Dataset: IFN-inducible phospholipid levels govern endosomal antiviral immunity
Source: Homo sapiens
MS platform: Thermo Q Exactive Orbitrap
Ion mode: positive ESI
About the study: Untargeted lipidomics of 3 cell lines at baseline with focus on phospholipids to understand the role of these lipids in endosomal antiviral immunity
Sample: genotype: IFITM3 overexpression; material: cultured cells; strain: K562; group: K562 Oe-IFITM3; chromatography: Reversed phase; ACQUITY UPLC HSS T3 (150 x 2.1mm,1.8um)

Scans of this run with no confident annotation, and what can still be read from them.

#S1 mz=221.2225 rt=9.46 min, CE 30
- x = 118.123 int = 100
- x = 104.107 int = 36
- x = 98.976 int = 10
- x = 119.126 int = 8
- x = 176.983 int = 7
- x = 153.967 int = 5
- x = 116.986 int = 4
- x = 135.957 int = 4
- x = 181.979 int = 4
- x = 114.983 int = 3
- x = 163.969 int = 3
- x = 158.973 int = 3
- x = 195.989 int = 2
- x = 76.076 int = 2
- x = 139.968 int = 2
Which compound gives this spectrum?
Low-mass fragments fit 118.123 C6H16NO+, 104.107 C5H14NO+.

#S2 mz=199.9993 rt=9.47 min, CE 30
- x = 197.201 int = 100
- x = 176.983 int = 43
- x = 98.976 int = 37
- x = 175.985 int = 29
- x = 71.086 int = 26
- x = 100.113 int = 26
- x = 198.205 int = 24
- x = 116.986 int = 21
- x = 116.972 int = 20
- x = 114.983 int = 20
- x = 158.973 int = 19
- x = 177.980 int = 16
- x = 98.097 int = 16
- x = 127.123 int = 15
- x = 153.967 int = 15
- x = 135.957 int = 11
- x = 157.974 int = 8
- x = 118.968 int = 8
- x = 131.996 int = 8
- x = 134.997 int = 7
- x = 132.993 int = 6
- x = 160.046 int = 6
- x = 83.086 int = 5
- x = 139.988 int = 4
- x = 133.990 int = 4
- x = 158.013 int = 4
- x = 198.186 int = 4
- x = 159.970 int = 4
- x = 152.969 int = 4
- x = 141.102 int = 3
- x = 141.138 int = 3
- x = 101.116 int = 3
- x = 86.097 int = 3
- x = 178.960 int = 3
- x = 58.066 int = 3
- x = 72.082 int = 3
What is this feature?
Unknown. The spectrum may be mixed.

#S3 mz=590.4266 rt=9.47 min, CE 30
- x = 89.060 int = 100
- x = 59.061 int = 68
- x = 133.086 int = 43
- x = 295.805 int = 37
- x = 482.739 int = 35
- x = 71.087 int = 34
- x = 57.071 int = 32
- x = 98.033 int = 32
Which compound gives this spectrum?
Likely formula C31H56O9 ([M+NH4]+, ion C31H60NO9+). This scan alone may not settle the call.
Annotated peaks: 71.087 = C5H11+; 57.071 = C4H9+
Ranked candidates for C31H56O9 [M+NH4]+: CCCCCCCCCc1ccc(OCCOCCOCCOCCOCCOCCOCCOCCO)cc1 (0.34); something else (0.66)

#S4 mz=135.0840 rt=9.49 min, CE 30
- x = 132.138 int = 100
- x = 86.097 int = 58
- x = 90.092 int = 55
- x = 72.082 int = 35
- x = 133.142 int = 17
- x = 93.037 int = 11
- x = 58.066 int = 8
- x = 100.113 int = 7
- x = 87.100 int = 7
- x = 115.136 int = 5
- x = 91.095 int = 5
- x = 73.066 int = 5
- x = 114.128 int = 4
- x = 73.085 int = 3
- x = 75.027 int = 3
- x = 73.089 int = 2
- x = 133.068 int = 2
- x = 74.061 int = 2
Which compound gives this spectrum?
Mass differences fit C3H6 to 93.037.

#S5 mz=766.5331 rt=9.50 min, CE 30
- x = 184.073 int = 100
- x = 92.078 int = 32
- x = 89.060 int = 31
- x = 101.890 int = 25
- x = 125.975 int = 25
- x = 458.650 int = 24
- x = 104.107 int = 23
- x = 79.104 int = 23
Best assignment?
Best ion formula, uncertain: C41H78NNaO8P+. Likely class: Glycerophospholipids. This ion alone may not settle the call.
Annotated peaks: 104.107 = C5H14NO+

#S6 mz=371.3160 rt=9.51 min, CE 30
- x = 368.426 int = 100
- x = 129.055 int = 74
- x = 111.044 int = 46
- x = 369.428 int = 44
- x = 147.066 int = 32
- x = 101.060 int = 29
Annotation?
The ion is C22H43O4+. Likely class: Fatty Acyls.
Annotated peaks: 147.066 = C6H11O4+; 129.055 = C6H9O3+; 111.044 = C6H7O2+; 101.060 = C5H9O2+

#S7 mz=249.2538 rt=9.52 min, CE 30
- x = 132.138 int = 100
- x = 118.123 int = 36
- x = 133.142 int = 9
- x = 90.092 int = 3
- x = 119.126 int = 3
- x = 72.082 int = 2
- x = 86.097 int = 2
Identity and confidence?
Low-mass fragments fit 132.138 C7H18NO+, 118.123 C6H16NO+.

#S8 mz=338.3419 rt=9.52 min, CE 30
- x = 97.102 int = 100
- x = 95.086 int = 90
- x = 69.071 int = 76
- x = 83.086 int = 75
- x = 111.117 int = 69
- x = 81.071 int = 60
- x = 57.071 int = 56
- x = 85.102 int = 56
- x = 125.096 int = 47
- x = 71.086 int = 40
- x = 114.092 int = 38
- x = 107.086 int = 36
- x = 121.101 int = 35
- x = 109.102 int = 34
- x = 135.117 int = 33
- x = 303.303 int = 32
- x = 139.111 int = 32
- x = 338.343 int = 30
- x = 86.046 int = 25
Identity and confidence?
Probably FA 22:1 amide, C22H43NO, as [M+H]+.
Annotated peaks: 338.343 = C22H44NO+ precursor; 139.111 = C9H15O+; 135.117 = C10H15+; 125.096 = C8H13O+; 121.101 = C9H13+; 114.092 = C6H12NO+; 111.117 = C8H15+; 109.102 = C8H13+; 107.086 = C8H11+; 97.102 = C7H13+; 95.086 = C7H11+; 85.102 = C6H13+; 83.086 = C6H11+; 81.071 = C6H9+; 71.086 = C5H11+; 69.071 = C5H9+; 57.071 = C4H9+

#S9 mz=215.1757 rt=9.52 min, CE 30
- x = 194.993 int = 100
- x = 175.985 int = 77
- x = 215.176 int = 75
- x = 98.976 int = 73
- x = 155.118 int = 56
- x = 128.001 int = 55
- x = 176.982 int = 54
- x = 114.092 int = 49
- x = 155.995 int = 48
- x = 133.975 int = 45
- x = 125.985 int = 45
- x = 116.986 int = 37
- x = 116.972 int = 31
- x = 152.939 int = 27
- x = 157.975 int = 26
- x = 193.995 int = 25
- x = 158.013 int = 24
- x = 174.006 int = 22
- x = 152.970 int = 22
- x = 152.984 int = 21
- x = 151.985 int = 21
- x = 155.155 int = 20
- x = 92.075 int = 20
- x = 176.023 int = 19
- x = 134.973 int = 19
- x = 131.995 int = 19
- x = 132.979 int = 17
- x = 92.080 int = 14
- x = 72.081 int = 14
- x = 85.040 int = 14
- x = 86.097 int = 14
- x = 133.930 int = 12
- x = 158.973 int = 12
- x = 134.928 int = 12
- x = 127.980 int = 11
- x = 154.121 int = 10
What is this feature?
Best ion formula, uncertain: C11H23N2O2+. The call may need more than this one scan. Much of the strong signal is not assigned to this ion.

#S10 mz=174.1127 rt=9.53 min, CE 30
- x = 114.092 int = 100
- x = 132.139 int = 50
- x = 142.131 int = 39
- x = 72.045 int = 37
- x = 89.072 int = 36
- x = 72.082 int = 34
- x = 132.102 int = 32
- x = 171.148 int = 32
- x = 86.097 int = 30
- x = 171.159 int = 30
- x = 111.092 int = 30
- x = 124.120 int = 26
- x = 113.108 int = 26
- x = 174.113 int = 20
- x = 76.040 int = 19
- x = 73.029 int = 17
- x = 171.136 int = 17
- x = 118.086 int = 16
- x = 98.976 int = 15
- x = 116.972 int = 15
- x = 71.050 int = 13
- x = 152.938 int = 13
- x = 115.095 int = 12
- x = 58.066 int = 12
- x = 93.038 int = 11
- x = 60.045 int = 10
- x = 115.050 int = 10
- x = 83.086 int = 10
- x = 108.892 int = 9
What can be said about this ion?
Likely formula C8H15NO3 ([M+H]+, ion C8H16NO3+).

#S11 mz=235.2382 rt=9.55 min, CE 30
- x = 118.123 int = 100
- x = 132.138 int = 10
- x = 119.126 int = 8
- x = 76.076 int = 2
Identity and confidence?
Best ion formula, uncertain: C12H31N2O2+. The call may need more than this one scan.
Annotated peaks: 132.138 = C7H18NO+; 118.123 = C6H16NO+

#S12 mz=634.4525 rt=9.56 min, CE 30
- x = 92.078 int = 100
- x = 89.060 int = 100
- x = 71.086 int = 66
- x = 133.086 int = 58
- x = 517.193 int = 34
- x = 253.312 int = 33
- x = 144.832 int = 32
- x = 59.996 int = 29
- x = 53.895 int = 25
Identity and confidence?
The ion is C33H64NO10+. Much of the strong signal is not assigned to this ion.

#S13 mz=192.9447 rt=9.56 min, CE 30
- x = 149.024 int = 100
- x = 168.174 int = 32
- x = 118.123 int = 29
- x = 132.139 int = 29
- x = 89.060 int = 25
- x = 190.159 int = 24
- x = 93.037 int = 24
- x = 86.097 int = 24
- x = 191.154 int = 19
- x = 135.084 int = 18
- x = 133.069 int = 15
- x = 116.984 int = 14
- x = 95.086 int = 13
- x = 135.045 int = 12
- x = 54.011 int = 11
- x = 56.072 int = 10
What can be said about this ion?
No annotation. The spectrum may be mixed.

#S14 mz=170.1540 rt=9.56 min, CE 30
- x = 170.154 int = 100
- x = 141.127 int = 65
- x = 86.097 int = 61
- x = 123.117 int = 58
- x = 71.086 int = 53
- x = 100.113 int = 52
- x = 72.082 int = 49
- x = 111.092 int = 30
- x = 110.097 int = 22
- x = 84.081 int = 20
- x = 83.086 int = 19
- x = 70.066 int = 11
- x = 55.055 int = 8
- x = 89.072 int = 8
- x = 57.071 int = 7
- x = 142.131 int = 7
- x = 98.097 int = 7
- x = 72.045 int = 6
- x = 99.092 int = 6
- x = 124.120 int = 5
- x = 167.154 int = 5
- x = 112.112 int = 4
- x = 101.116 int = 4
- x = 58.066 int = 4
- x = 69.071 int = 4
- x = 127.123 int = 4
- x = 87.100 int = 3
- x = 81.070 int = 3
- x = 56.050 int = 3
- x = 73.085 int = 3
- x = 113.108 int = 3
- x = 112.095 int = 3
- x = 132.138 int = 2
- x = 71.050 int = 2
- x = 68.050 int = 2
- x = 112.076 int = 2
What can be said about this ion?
Likely formula C10H19NO ([M+H]+, ion C10H20NO+).
Annotated peaks: 170.154 = C10H20NO+ precursor; 141.127 = C9H17O+; 123.117 = C9H15+; 112.112 = C7H14N+; 110.097 = C7H12N+; 100.113 = C6H14N+; 98.097 = C6H12N+; 86.097 = C5H12N+; 84.081 = C5H10N+; 83.086 = C6H11+; 81.070 = C6H9+; 72.082 = C4H10N+; 72.045 = C3H6NO+; 71.086 = C5H11+; 70.066 = C4H8N+; 69.071 = C5H9+; 58.066 = C3H8N+; 57.071 = C4H9+; 56.050 = C3H6N+; 55.055 = C4H7+

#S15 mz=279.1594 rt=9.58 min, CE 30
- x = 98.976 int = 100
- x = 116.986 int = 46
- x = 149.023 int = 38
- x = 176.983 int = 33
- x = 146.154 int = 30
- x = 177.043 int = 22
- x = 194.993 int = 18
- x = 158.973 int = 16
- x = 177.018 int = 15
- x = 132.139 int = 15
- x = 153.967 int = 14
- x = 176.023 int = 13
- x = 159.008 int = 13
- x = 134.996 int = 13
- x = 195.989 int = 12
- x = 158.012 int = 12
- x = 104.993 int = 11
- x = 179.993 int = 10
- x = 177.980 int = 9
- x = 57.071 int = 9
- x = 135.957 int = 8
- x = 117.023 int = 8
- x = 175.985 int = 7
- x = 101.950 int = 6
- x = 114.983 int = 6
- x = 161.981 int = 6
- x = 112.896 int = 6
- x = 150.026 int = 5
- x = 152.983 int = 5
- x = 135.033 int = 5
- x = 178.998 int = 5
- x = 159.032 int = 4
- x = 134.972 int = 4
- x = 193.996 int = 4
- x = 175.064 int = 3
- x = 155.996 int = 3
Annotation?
The ion is C16H23O4+. Much of the strong signal is not assigned to this ion. The spectrum may be mixed.

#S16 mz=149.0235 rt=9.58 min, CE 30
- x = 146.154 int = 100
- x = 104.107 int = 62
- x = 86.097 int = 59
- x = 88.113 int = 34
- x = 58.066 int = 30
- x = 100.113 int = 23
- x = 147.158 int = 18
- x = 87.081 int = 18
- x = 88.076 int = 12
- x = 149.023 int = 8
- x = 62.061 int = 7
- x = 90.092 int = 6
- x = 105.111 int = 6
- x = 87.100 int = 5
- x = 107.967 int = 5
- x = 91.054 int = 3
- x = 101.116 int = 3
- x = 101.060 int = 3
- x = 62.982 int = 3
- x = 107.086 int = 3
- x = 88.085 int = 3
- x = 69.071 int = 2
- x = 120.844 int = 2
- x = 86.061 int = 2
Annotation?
No annotation.
